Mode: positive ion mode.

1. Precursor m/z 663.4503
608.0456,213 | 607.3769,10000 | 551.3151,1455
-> Ion formula C42H64O4P+; adduct and structure open. A better scan would help confirm this. Much of the strong signal is not assigned to this ion. Retention 4381 s.

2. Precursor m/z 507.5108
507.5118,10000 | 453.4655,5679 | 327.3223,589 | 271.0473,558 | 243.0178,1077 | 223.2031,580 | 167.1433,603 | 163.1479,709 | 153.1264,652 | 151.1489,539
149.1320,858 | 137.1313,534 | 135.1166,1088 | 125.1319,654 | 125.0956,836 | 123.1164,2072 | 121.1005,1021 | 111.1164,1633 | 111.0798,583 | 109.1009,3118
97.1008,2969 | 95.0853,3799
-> Ion formula probably C34H67O2+. Retention 4382 s.
Fragment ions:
95.0853: C7H11+
97.1008: C7H13+
109.1009: C8H13+
111.0798: C7H11O+
111.1164: C8H15+
121.1005: C9H13+
123.1164: C9H15+
125.0956: C8H13O+
125.1319: C9H17+
135.1166: C10H15+
137.1313: C10H17+
149.1320: C11H17+
153.1264: C10H17O+
163.1479: C12H19+
167.1433: C11H19O+
453.4655: C30H61O2+ (C4H6 lost)
507.5118: C34H67O2+ (precursor)

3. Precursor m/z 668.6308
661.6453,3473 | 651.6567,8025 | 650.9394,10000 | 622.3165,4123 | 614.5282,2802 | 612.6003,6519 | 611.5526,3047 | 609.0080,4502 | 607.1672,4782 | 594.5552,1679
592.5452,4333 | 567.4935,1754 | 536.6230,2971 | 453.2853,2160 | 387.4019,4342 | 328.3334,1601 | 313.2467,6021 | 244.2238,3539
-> Ion formula probably C45H82NO2+. A better scan would help confirm this. Retention 4424 s.

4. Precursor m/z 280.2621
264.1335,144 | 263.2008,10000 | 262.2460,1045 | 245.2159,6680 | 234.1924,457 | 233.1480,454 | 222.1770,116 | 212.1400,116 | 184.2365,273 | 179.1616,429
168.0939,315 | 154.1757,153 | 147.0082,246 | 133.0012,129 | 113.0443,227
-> Ion formula C18H34NO+; adduct and structure open. A better scan would help confirm this. Much of the strong signal is not assigned to this ion. Retention 4441 s.

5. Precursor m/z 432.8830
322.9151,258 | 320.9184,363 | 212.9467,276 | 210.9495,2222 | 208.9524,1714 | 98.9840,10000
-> Likely inorganic or metal-containing ion. Retention 4450 s.

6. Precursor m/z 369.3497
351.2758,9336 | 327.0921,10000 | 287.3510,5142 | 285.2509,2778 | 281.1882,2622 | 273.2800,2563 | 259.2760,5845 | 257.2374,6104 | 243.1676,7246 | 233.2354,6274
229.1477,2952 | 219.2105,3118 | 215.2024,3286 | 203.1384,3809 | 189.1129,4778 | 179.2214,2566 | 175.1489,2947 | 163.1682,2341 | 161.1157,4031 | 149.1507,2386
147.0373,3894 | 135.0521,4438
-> Ion formula C27H45+; adduct and structure open. A better scan would help confirm this. Much of the strong signal is not assigned to this ion. Retention 4490 s.

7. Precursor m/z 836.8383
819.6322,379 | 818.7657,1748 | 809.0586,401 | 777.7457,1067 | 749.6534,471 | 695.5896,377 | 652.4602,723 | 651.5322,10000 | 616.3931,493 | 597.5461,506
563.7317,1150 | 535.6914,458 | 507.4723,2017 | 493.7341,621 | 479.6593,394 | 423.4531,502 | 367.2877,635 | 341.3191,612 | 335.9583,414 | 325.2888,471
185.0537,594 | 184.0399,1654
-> Ion formula probably C54H110NO4+. A better scan would help confirm this. Retention 4494 s.

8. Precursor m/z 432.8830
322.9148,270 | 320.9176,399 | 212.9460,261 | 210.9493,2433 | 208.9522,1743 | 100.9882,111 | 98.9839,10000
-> Likely inorganic or metal-containing ion. Retention 4512 s.

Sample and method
Organism: Mus musculus
Mass spectrometer: LTQ Orbitrap Velos
Strain: C57BL/6J
Extract: MPLEx chloroform/methanol, lipid phase
Treatment: mock (PBS)
Time: 6 days
Method: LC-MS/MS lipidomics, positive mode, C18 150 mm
Material: brain cortex
Dataset: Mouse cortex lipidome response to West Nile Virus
Keywords: omics, lipidomics, WNV
MassIVE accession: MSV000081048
